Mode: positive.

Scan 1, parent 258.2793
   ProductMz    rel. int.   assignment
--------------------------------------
     57.0708            5      C4H9+
     58.0658            1     C3H8N+
     70.0661            1 C4H8N+ loss of C12H28O
     71.0864            2 C5H11+ loss of C11H25NO
     72.0816           17 C4H10N+ loss of C12H26O
     85.1018            1 C6H13+ loss of C10H23NO
     88.0763            1 C4H10NO+ loss of C12H26
     90.0920           15 C4H12NO+ loss of C12H24
    214.2532            1 C14H32N+ loss of C2H4O
    258.2793          100 C16H36NO+ (precursor)
Assignment: [M]+ of C16H36NO; a weak lead is dodecyl-(2-hydroxyethyl)-dimethylazanium, CCCCCCCCCCCC[N+](C)(C)CCO or something close to it. Likely class: Organonitrogen compounds. (p = 0.68). CE 27.5.
Ranked candidates for C16H36NO [M]+: dodecyl-(2-hydroxyethyl)-dimethylazanium, CCCCCCCCCCCC[N+](C)(C)CCO, p=0.68 | none of these, p=0.32

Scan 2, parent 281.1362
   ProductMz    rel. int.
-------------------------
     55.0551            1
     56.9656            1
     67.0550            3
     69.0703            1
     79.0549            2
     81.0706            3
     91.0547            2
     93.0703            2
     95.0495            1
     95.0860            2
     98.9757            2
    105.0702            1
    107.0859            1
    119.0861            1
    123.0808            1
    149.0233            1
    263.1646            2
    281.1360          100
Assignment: Low-mass fragments fit 123.0808 C8H11O+, 119.0861 C9H11+, 107.0859 C8H11+, 105.0702 C8H9+, 95.0860 C7H11+, 95.0495 C6H7O+, 93.0703 C7H9+, 91.0547 C7H7+, 81.0706 C6H9+, 79.0549 C6H7+, 69.0703 C5H9+. No formula scored well. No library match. CE 27.5.

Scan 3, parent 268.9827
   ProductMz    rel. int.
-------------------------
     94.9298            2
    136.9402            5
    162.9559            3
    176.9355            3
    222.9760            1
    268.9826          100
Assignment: Likely inorganic or metal-containing ion. (p = 0.80). CE 27.5.

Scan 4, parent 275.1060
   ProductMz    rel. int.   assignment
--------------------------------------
     56.9657            8
     58.9958            6     C2H3S+
     69.0707            5      C5H9+
     76.0223           28 C2H6NS+ loss of C9H13NO4
     79.0549            8 C6H7+ loss of C5H12N2O4S
     97.0654          100 C6H9O+ loss of C5H10N2O3S
     98.9759           16 H3O4S+ loss of C11H16N2
    116.0167            8 C4H6NOS+ loss of C7H13NO3
    116.9864            5
    144.0117            4 C5H6NO2S+ loss of C6H13NO2
    147.0441            4 C9H7O2+ loss of C2H12N2O2S
    162.0221           19 C5H8NO3S+ loss of C6H11NO
    179.0486           28 C5H11N2O3S+ loss of C6H8O
    190.9862            4
    257.0953            6 C11H17N2O3S+ loss of H2O
Assignment: Likely formula C11H18N2O4S ([M+H]+, ion C11H19N2O4S+). Likely class: Carboxylic acids and derivatives. (p = 0.78). CE 27.5.
Ranked candidates for C11H18N2O4S [M+H]+: CCCC=CC(=O)NC(CS)C(=O)NCC(=O)O (in silico), p=0.17 | none of these, p=0.83

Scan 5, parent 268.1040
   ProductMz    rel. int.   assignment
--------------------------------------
    136.0619          100 C5H6N5+ protonated adenine
    268.1042            9 C10H14N5O4+ (precursor)
Assignment: Likely Adenosine, Nc1ncnc2c1ncn2C1OC(CO)C(O)C1O (C10H13N5O4, [M+H]+). (p = 0.84). CE 27.5.
Ranked candidates for C10H13N5O4 [M+H]+: Adenosine, Nc1ncnc2c1ncn2C1OC(CO)C(O)C1O, p=0.84 | none of these, p=0.16

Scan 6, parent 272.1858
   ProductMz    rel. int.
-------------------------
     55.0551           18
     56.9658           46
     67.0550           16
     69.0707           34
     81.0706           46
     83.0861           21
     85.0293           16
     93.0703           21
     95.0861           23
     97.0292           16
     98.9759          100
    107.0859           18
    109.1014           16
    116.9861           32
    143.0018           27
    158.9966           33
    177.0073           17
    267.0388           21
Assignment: Likely formula C14H22O4 ([M+NH4]+, ion C14H26NO4+). CE 27.5.

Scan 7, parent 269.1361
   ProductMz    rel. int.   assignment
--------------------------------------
     56.9656            2
     67.0551            5      C5H7+
     69.0706            2      C5H9+
     79.0552            3 C6H7+ loss of C6H15NaO5
     81.0706            6 C6H9+ loss of C6H13NaO5
     91.0549            3 C7H7+ loss of C5H15NaO5
     93.0704            4 C7H9+ loss of C5H13NaO5
     95.0861            4 C7H11+ loss of C5H11NaO5
     98.9759            4
    105.0706            3 C8H9+ loss of C4H13NaO5
    107.0860            3 C8H11+ loss of C4H11NaO5
    109.0655            2 C7H9O+ loss of C5H13NaO4
    191.0702            3
    219.0650            2
    243.1083           11
    251.0926            4
    251.1259           19 C12H20NaO4+ loss of H2O
    269.1364          100 C12H22NaO5+ (precursor)
Assignment: Tentative composition C12H22NaO5+. This spectrum alone may not be enough to confirm it. (p = 0.71). CE 27.5.

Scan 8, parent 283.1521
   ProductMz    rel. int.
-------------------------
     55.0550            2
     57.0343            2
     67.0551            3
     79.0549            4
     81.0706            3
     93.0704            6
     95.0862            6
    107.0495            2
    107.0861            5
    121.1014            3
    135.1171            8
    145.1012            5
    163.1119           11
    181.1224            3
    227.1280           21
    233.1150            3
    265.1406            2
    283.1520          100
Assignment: Low-mass fragments fit 145.1012 C11H13+, 121.1014 C9H13+, 107.0861 C8H11+, 95.0862 C7H11+, 93.0704 C7H9+, 81.0706 C6H9+, 79.0549 C6H7+. Ranked ion formulas (unconfirmed): C13H24NaO5+ (score 0.23, explains 79%). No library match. CE 27.5.

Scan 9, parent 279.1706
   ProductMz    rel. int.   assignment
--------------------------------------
     57.0707            5      C4H9+
     86.0971          100 C5H12N+ loss of C10H11NO3
    120.0812           40 C8H10N+ loss of C7H13NO3
    149.0236           38 C8H5O3+ loss of C7H18N2
    166.0865           11 C9H12NO2+ loss of C6H11NO
    279.1741           10 C15H23N2O3+ (precursor)
Assignment: [M+H]+ of C15H22N2O3; a weak lead is H-Leu-Phe-OH, CC(C)CC(N)C(=O)NC(Cc1ccccc1)C(=O)O or something close to it. Likely class: Carboxylic acids and derivatives. (p = 0.51). CE 27.5.
Ranked candidates for C15H22N2O3 [M+H]+: H-Leu-Phe-OH, CC(C)CC(N)C(=O)NC(Cc1ccccc1)C(=O)O, p=0.51 | H-Ile-Phe, CCC(C)C(N)C(=O)NC(Cc1ccccc1)C(=O)O, p=0.06 | none of these, p=0.43

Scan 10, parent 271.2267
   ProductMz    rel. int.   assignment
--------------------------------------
     55.0551           66      C4H7+
     67.0551           57      C5H7+
     69.0707          100      C5H9+
     81.0706           94 C6H9+ loss of C10H22O3
     83.0862           60 C6H11+ loss of C10H20O3
     93.0704           39 C7H9+ loss of C9H22O3
     95.0861           80 C7H11+ loss of C9H20O3
     97.1017           55 C7H13+ loss of C9H18O3
    105.0703           37 C8H9+ loss of C8H22O3
    107.0859           31 C8H11+ loss of C8H20O3
    109.1016           49 C8H13+ loss of C8H18O3
    119.0859           30 C9H11+ loss of C7H20O3
    121.1015           44 C9H13+ loss of C7H18O3
    133.1014           36 C10H13+ loss of C6H18O3
    135.1169           38 C10H15+ loss of C6H16O3
    147.1169           36 C11H15+ loss of C5H16O3
    217.1949           41 C16H25+ loss of 3 H2O
    235.2056           36 C16H27O+ loss of 2 H2O
Assignment: The ion is C16H31O3+. Likely class: Fatty Acyls. (p = 1.00). CE 27.5.

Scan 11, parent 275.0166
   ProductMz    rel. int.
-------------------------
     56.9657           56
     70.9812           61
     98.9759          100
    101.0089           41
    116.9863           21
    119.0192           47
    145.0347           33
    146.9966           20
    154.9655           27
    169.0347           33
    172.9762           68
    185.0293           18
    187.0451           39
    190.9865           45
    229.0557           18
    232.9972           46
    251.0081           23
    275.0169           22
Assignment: Probably not a sample metabolite as such: calcium adduct ion, CaC4H13NO10+. (p = 0.59). CE 27.5.

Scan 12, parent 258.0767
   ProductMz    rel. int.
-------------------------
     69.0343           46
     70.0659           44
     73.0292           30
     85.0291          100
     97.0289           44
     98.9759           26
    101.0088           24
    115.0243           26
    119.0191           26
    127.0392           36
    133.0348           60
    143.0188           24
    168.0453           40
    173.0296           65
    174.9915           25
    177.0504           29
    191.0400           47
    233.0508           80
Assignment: Low-mass fragments fit 97.0289 C5H5O2+, 85.0291 C4H5O2+. No formula scored well. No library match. CE 27.5.

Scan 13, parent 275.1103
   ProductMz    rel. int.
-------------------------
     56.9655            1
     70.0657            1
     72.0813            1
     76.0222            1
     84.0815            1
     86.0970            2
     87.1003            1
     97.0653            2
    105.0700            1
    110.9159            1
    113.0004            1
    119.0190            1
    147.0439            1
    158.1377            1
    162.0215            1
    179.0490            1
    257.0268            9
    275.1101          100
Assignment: Low-mass fragments fit 105.0700 C8H9+, 97.0653 C6H9O+, 86.0970 C5H12N+, 84.0815 C5H10N+, 72.0813 C4H10N+, 70.0657 C4H8N+. No formula scored well. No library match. CE 27.5.

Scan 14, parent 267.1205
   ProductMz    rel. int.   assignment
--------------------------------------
     55.0552            2      C4H7+
     56.9657            3
     67.0551            3      C5H7+
     69.0706            2 C5H9+ loss of C7H11NaO5
     79.0547            2 C6H7+ loss of C6H13NaO5
     81.0343            3 C5H5O+ loss of C7H15NaO4
     81.0706            4 C6H9+ loss of C6H11NaO5
     91.0549            2 C7H7+ loss of C5H13NaO5
     93.0704            2 C7H9+ loss of C5H11NaO5
     95.0862            3 C7H11+ loss of C5H9NaO5
     98.9757            2
    105.0703            2 C8H9+ loss of C4H11NaO5
    107.0859            2 C8H11+ loss of C4H9NaO5
    147.0440            2 C9H7O2+ loss of C3H13NaO3
    193.0840            3 C9H14NaO3+ loss of C3H6O2
    209.0786           14 C9H14NaO4+ loss of C3H6O
    249.1098            5 C12H18NaO4+ loss of H2O
    267.1203          100 C12H20NaO5+ (precursor)
Assignment: Tentative composition C12H20NaO5+. (p = 0.83). CE 27.5.

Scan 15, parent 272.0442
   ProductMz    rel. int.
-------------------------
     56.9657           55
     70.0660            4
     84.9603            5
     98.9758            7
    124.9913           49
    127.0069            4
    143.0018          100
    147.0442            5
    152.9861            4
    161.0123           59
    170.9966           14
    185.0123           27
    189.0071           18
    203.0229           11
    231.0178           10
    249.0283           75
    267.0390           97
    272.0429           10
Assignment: Probably not a sample metabolite as such: calcium adduct ion, CaC9H14NO6+. (p = 0.83). CE 27.5.

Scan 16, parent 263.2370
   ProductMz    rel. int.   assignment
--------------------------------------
     55.0551           16      C4H7+
     67.0551           94 C5H7+ loss of C13H24O
     69.0707           19 C5H9+ loss of C13H22O
     79.0549           22 C6H7+ loss of C12H24O
     81.0706          100 C6H9+ loss of C12H22O
     83.0862           16 C6H11+ loss of C12H20O
     91.0548           17 C7H7+ loss of C11H24O
     93.0705           23 C7H9+ loss of C11H22O
     95.0861           88 C7H11+ loss of C11H20O
    105.0705           12 C8H9+ loss of C10H22O
    107.0860           15 C8H11+ loss of C10H20O
    109.1016           45 C8H13+ loss of C10H18O
    119.0859           13 C9H11+ loss of C9H20O
    121.1016           18 C9H13+ loss of C9H18O
    123.1171           22 C9H15+ loss of C9H16O
    133.1013           16 C10H13+ loss of C8H18O
    245.2266           42 C18H29+ loss of H2O
    263.2371           95 C18H31O+ (precursor)
Assignment: The ion is C18H31O+. Likely class: Fatty Acyls. (p = 1.00). CE 27.5.

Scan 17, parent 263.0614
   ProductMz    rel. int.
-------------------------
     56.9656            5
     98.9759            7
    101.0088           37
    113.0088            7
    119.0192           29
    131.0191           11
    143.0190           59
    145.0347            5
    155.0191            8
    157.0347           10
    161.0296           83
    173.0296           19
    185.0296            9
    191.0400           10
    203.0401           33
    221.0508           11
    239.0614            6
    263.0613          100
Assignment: Neutral losses: C2H2O to 221.0508, C2H4O2 to 203.0401, C5H8O4 to 131.0191, C6H10O5 to 101.0088. No formula scored well. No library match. CE 27.5.

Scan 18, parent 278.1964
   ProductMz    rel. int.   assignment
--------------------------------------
     67.0550           15      C5H7+
     69.0706           13      C5H9+
     79.0550           14 C6H7+ loss of C7H21NO5
     81.0342           12 C5H5O+ loss of C8H23NO4
     88.0763           21
     91.0547           13 C7H7+ loss of C6H21NO5
     97.0653           21 C6H9O+ loss of C7H19NO4
     98.0687           13
    147.1168           10 C11H15+ loss of C2H13NO5
    149.0233           15
    149.0966           10 C10H13O+ loss of C3H15NO4
    157.1013           10
    164.0426           16
    186.1854           45 C11H24NO+ loss of C2H4O4
    193.1227           32 C12H17O2+ loss of CH11NO3
    211.1331          100 C12H19O3+ loss of CH9NO2
    230.2116           14
    260.1007           17
Assignment: Tentative composition C13H28NO5+. (p = 0.78). CE 27.5.

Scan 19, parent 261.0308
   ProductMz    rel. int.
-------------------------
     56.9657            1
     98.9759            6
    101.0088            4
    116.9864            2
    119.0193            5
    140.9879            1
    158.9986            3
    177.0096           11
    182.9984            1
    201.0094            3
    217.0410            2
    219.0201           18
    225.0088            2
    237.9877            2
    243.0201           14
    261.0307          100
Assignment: Neutral losses: H2O to 243.0201, C2H2O to 219.0201, CO2 to 217.0410, C2H4O2 to 201.0094. No formula scored well. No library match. CE 27.5.

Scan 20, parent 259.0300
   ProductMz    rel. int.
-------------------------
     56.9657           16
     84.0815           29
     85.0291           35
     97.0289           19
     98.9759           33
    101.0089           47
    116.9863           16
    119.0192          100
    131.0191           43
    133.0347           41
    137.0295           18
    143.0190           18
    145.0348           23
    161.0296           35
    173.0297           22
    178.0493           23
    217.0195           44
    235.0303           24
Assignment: Neutral losses: C2H2O to 217.0195, C3H2O3 to 173.0297. No formula scored well. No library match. CE 27.5.

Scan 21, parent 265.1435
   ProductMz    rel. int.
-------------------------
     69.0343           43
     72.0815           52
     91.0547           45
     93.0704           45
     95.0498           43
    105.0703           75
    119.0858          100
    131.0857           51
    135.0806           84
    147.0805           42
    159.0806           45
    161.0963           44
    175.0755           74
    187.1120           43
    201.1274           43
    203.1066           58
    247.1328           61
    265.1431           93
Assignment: Neutral losses: H2O to 247.1328, CH2O2 + H2O to 201.1274, C6H10O4 to 119.0858. Low-mass fragments fit 159.0806 C11H11O+, 147.0805 C10H11O+, 135.0806 C9H11O+, 131.0857 C10H11+, 119.0858 C9H11+, 105.0703 C8H9+, 95.0498 C6H7O+, 93.0704 C7H9+, 91.0547 C7H7+. No formula scored well. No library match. CE 27.5.

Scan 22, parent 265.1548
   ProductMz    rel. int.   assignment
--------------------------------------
     55.0551           10      C4H7+
     72.0816          100 C4H10N+ loss of C10H11NO3
    120.0811           12 C8H10N+ loss of C6H11NO3
    166.0865           12 C9H12NO2+ loss of C5H9NO
    265.1550            5 C14H21N2O3+ (precursor)
Assignment: [M+H]+ of C14H20N2O3; probably Valylphenylalanine, CC(C)C(N)C(=O)NC(Cc1ccccc1)C(=O)O or a near isomer. Likely class: Carboxylic acids and derivatives. (p = 0.77). CE 27.5.
Ranked candidates for C14H20N2O3 [M+H]+: Valylphenylalanine, CC(C)C(N)C(=O)NC(Cc1ccccc1)C(=O)O, p=0.77 | none of these, p=0.23

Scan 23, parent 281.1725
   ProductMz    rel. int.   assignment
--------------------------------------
     55.0550            3      C4H7+
     56.9658            4
     67.0551            5      C5H7+
     69.0705            2      C5H9+
     79.0550            4      C6H7+
     81.0706            7      C6H9+
     83.0496            2 C5H7O+ loss of C9H19NaO3
     91.0546            3 C7H7+ loss of C7H19NaO4
     93.0706            5 C7H9+ loss of C7H17NaO4
     95.0497            2 C6H7O+ loss of C8H19NaO3
     95.0860            3 C7H11+ loss of C7H15NaO4
     98.9758            3
    105.0704            2 C8H9+ loss of C6H17NaO4
    107.0857            4 C8H11+ loss of C6H15NaO4
    119.0856            2 C9H11+ loss of C5H15NaO4
    121.1014            2 C9H13+ loss of C5H13NaO4
    135.0804            3 C9H11O+ loss of C5H15NaO3
    281.1723          100 C14H26NaO4+ (precursor)
Assignment: Tentative composition C14H26NaO4+. This spectrum alone may not be enough to confirm it. (p = 0.66). CE 27.5.

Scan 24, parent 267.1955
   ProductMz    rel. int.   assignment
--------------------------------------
     55.0551           13      C4H7+
     67.0550           17      C5H7+
     79.0549           30 C6H7+ loss of C10H20O3
     81.0706          100 C6H9+ loss of C10H18O3
     83.0862            8 C6H11+ loss of C10H16O3
     91.0549           10 C7H7+ loss of C9H20O3
     93.0704           17 C7H9+ loss of C9H18O3
     95.0860           15 C7H11+ loss of C9H16O3
    105.0703            7 C8H9+ loss of C8H18O3
    107.0859           21 C8H11+ loss of C8H16O3
    109.0652           63 C7H9O+ loss of C9H18O2
    119.0858           18 C9H11+ loss of C7H16O3
    121.1016           11 C9H13+ loss of C7H14O3
    125.0962            8 C8H13O+ loss of C8H14O2
    133.1012           11 C10H13+ loss of C6H14O3
    189.1635            9 C14H21+ loss of C2H6O3
    199.1483            9 C15H19+ loss of CH8O3
    235.1693           71 C15H23O2+ loss of CH4O
Assignment: Tentatively the lipid FA 15:3;O methyl ester (C16H26O3, [M+H]+). (p = 0.57). CE 27.5.

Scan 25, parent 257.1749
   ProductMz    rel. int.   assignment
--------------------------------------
     55.0552           27      C4H7+
     67.0551           50 C5H7+ loss of C9H18O4
     79.0549           34 C6H7+ loss of C8H18O4
     81.0342           58 C5H5O+ loss of C9H20O3
     81.0706           44 C6H9+ loss of C8H16O4
     83.0863           24 C6H11+ loss of C8H14O4
     91.0548           37 C7H7+ loss of C7H18O4
     93.0705           22 C7H9+ loss of C7H16O4
     95.0498           21 C6H7O+ loss of C8H18O3
     95.0862           20 C7H11+ loss of C7H14O4
    105.0703           31 C8H9+ loss of C6H16O4
    131.0857           36 C10H11+ loss of C4H14O4
    145.1013           63 C11H13+ loss of C3H12O4
    147.1170           32 C11H15+ loss of C3H10O4
    157.1015           21 C12H13+ loss of C2H12O4
    175.1119           26 C12H15O+ loss of C2H10O3
    193.1226          100 C12H17O2+ loss of C2H8O2
    225.1487           75 C13H21O3+ loss of CH4O
Assignment: Likely formula C14H24O4 ([M+H]+, ion C14H25O4+). (p = 0.90). CE 27.5.

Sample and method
Study organism: Broussonetia papyrifera
Instrument: Q Exactive
Study: Reference metabolome of Broussonetia papyrifera, several tissues, redundant spectra removed
